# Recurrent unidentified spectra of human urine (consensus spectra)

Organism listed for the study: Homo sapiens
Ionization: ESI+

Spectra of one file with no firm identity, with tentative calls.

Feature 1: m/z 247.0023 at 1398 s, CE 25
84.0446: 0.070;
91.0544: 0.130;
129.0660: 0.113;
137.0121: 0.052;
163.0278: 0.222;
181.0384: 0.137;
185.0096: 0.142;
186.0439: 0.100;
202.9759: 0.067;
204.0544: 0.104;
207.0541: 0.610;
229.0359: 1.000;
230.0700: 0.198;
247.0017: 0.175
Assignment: Likely inorganic or metal-containing ion. A better scan would help confirm this.

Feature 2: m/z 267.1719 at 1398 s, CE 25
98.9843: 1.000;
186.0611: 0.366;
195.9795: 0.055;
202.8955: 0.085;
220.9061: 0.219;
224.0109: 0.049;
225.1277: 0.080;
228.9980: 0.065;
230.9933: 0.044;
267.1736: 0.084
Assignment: Tentative composition C12H28O4P+.
Fragment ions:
- 267.1736: C12H28O4P+ precursor
- 98.9843: H4O4P+ (C12H24 lost)
Possible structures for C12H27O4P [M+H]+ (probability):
- Tributyl phosphate, CCCCOP(=O)(OCCCC)OCCCC: 6%
- Triisobutyl phosphate, CC(C)COP(=O)(OCC(C)C)OCC(C)C: 4%
- other: 90%

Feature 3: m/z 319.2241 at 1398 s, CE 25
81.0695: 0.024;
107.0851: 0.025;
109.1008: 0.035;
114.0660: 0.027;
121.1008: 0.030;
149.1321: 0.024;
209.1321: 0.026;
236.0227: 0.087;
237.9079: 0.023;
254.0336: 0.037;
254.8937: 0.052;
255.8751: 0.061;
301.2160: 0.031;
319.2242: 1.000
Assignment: By mass alone: 114.0660 C4H8N3O+. Formula: undetermined. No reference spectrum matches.

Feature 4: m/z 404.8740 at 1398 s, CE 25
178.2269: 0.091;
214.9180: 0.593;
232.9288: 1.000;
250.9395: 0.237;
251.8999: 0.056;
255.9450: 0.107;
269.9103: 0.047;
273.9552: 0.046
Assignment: Likely inorganic or metal-containing ion.

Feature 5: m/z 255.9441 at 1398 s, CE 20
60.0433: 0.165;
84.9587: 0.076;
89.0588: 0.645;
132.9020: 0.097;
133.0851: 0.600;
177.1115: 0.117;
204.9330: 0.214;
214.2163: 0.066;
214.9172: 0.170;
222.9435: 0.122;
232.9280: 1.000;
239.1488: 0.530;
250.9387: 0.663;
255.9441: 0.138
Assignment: Likely inorganic or metal-containing ion.

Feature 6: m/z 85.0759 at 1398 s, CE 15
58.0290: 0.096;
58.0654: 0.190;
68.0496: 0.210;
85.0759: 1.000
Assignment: C4H9N2+; most likely C4H8N2 as [M+H]+. No structure assigned.
Fragment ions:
- 85.0759: C4H9N2+ precursor
- 68.0496: C4H6N+ (NH3 lost)
- 58.0654: C3H8N+ (HCN lost)

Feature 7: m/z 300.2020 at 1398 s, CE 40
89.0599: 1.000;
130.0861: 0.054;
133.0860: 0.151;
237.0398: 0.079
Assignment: Tentatively Hexaethylene glycol, OCCOCCOCCOCCOCCOCCO (C12H26O7, [M+NH4]+). A better scan would help confirm this.
Fragment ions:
- 133.0860: C6H13O3+ (C6H17NO4 lost)
- 89.0599: C4H9O2+
Possible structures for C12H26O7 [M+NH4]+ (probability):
- Hexaethylene glycol, OCCOCCOCCOCCOCCOCCO: 58%
- other: 42%

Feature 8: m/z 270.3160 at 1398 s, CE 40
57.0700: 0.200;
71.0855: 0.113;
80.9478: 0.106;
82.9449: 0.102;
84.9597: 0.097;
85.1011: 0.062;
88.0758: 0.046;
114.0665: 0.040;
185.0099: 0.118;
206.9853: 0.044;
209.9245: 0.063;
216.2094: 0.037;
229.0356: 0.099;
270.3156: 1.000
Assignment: Composition C18H40N+; not identified further.

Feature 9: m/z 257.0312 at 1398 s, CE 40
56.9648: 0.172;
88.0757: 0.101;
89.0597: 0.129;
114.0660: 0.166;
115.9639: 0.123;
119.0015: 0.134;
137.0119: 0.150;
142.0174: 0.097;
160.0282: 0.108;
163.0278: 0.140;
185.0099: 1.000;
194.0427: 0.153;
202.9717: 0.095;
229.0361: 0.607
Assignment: Likely inorganic or metal-containing ion. A better scan would help confirm this.

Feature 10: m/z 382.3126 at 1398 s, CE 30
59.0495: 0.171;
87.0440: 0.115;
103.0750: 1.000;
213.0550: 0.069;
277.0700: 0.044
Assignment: By mass alone: 87.0440 C4H7O2+, 59.0495 C3H7O+. Formula: undetermined. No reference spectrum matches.

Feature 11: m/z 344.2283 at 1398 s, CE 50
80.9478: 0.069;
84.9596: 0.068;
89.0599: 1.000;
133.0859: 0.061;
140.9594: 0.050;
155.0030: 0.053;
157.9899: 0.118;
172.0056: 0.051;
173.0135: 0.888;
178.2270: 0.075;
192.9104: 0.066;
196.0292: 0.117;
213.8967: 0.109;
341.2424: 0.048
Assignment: Tentatively heptaethylene glycol, OCCOCCOCCOCCOCCOCCOCCO (C14H30O8, [M+NH4]+). Some main peaks are unassigned, so the spectrum may be mixed.

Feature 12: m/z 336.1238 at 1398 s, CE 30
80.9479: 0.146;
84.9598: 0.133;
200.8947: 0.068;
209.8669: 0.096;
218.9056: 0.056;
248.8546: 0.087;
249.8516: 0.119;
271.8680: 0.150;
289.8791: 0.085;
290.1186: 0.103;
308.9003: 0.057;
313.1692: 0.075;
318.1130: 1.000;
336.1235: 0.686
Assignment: Losses from the precursor: H2O to 318.1130, CH2O2 to 290.1186. Candidate ion formulas, none certain: C20H18NO4+ 0.34. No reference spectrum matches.

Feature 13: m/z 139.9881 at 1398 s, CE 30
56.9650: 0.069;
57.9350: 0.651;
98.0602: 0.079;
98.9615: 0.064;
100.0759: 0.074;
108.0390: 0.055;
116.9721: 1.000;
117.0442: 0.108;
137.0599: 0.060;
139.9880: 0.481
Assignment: Likely inorganic or metal-containing ion.

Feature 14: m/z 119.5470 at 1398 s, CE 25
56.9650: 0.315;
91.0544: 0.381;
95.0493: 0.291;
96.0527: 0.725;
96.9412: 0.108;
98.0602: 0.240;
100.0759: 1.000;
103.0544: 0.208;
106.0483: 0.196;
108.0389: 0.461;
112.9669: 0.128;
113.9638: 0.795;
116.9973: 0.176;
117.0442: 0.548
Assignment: Formula: undetermined. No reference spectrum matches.

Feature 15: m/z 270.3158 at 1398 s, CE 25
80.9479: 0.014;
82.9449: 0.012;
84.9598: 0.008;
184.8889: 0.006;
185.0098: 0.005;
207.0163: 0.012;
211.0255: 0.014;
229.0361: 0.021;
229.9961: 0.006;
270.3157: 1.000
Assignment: Tentative composition C18H40N+.

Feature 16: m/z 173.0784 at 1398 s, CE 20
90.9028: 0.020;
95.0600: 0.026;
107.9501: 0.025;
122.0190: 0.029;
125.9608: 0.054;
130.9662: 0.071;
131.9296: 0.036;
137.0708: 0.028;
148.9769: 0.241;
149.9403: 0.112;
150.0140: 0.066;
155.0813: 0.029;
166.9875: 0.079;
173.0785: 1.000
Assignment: Tentative composition C6H14NaO4+. This spectrum alone may not be enough to confirm it.

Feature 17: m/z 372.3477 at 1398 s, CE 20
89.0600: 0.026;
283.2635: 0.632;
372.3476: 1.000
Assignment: Tentative composition C22H46NO3+.
Fragment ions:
- 372.3476: C22H46NO3+ precursor
- 283.2635: C18H35O2+ (C4H11NO lost)

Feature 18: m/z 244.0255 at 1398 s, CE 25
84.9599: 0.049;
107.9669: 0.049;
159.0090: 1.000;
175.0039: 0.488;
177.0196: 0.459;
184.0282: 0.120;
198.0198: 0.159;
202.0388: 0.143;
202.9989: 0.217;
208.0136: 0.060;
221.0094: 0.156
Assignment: Losses from the precursor: CH2O2 to 198.0198. Candidate ion formulas, none certain: C7H11NNaO5S+ 0.14. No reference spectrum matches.

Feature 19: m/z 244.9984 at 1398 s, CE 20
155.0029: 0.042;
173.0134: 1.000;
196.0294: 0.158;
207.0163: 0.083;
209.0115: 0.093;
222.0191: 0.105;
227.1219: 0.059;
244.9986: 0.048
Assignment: Reads as iron adduct ion (FeC7H11NO5+).

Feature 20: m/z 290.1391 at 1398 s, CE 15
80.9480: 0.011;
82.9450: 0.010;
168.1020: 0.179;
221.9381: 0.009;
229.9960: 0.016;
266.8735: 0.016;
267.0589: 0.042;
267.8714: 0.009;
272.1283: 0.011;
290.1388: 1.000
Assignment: Candidate ion formulas, none certain: C16H20NO4+ 0.87. The first would be C16H19NO4 as [M+H]+. Assuming C16H20NO4+: main product ions: 272.1283 C16H18NO3+, 168.1020 C9H14NO2+. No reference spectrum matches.

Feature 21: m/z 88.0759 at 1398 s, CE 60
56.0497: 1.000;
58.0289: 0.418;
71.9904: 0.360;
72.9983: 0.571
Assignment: C4H10NO+; most likely C4H9NO as [M+H]+. No structure assigned.
Fragment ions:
- 58.0289: C2H4NO+ (C2H6 lost)
- 56.0497: C3H6N+ (CH4O lost)
Possible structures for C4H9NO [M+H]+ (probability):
- Dimethylacetamide, CC(=O)N(C)C: 44%
- N-methylpropanamide, CCC(=O)NC: 4%
- other: 52%

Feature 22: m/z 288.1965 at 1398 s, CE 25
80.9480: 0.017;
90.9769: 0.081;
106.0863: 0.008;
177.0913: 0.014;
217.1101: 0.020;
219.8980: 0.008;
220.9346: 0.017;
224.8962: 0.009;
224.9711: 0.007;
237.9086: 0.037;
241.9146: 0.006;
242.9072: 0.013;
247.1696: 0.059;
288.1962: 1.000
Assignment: By mass alone: 106.0863 C4H12NO2+. Formula: undetermined. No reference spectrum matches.

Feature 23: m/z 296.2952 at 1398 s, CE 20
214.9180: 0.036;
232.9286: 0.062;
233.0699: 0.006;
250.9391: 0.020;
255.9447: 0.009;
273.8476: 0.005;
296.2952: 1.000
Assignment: Composition C19H38NO+; not identified further. Possibly formed in the source.

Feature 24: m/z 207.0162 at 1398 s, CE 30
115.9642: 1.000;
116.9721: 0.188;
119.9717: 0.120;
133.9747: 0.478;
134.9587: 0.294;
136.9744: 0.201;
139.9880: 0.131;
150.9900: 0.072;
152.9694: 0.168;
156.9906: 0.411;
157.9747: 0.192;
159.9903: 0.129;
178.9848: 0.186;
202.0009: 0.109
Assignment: Likely inorganic or metal-containing ion.

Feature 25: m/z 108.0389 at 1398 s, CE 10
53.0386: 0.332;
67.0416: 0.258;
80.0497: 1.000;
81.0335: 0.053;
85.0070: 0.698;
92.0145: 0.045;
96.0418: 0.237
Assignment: Formula: undetermined. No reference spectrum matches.

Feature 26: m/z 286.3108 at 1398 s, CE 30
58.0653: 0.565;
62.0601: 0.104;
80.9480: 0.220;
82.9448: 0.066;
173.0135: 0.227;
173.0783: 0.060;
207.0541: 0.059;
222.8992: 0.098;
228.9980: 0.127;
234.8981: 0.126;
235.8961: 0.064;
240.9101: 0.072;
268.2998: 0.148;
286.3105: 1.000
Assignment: Tentative composition C18H40NO+.

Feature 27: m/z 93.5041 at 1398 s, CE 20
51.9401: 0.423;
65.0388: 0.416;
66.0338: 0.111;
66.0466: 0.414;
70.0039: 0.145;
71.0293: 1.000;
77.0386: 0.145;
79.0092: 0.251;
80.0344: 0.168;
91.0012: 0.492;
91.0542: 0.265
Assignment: Formula: undetermined. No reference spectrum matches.

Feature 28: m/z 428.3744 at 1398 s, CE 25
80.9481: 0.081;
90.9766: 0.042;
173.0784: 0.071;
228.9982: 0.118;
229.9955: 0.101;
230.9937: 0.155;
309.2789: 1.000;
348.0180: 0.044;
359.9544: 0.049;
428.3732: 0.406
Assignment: Tentative composition C25H50NO4+.
Fragment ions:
- 428.3732: C25H50NO4+ precursor
- 309.2789: C20H37O2+ (C5H13NO2 lost)

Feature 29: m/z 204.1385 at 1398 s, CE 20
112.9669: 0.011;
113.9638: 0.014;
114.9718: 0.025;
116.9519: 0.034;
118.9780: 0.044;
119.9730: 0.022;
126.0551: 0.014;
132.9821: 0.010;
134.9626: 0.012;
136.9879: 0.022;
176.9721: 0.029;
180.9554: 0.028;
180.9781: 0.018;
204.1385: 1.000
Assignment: Tentative composition C13H18NO+.
